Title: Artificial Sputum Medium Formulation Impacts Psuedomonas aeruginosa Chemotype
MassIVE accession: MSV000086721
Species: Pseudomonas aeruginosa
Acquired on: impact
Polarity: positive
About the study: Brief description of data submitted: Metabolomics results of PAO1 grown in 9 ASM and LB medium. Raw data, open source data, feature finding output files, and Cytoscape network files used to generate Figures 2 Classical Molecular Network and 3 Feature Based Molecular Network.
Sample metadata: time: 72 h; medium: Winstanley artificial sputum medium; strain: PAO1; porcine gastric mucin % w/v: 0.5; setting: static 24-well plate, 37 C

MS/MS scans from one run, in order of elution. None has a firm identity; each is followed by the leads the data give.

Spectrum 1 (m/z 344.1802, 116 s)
231.0973: 100% (C9H15N2O5+) / 70.0650: 26% (C4H8N+) / 232.1019: 22% / 183.1487: 14% (C10H19N2O+) / 155.0853: 12% (C12H11+) / 152.0564: 11% / 112.0535: 10% / 127.0854: 9% (C6H11N2O+)
102.0607: 9% / 326.1737: 9%
Call: Best ion formula, uncertain: C15H26N3O6+. Estimated probability 0.56.
Candidates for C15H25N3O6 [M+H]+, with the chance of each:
- Ile-Pro-Asp, CCC(C)C(N)C(=O)N1CCCC1C(=O)NC(CC(=O)O)C(=O)O 0.34
- Ile-Asp-Pro, CCC(C)C(N)C(=O)NC(CC(=O)O)C(=O)N1CCCC1C(=O)O 0.05
- Leu-Pro-Asp, CC(C)CC(N)C(=O)N1CCCC1C(=O)NC(CC(=O)O)C(=O)O 0.03
- none of these 0.58

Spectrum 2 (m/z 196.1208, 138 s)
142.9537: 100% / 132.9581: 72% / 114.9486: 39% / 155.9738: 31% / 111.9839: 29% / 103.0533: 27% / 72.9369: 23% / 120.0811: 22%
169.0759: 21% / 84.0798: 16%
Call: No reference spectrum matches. No formula scored well. By mass alone: 120.0811 C8H10N+.

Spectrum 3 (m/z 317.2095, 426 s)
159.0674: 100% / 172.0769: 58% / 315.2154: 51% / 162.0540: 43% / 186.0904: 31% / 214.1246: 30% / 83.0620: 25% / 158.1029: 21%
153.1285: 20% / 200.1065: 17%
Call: The ion is C18H30NaO3+. This ion alone may not settle the call.

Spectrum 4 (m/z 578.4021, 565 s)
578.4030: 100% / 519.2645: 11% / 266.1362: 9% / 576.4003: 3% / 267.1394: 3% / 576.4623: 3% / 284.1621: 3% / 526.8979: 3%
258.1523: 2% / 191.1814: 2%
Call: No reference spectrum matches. No formula scored well.

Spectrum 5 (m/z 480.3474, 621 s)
218.1166: 100% (C13H16NO2+) / 216.1016: 97% (C13H14NO2+) / 342.2402: 28% / 343.2447: 16% / 246.1478: 12% (C15H20NO2+) / 244.1703: 12% (C16H22NO+) / 189.1590: 11% / 217.1058: 10%
398.3451: 8% / 274.1780: 7%
Call: Best ion formula, uncertain: C31H46NO3+. Estimated probability 0.52.

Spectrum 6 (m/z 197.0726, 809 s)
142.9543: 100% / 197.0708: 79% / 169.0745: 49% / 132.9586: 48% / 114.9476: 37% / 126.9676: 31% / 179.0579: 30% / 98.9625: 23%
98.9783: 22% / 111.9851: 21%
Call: Reads as inorganic or metal-containing ion. Estimated probability 0.80.

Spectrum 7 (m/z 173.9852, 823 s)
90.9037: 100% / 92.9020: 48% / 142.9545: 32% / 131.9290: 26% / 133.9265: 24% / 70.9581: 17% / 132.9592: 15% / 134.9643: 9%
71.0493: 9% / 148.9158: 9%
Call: Reads as inorganic or metal-containing ion. Estimated probability 0.80.
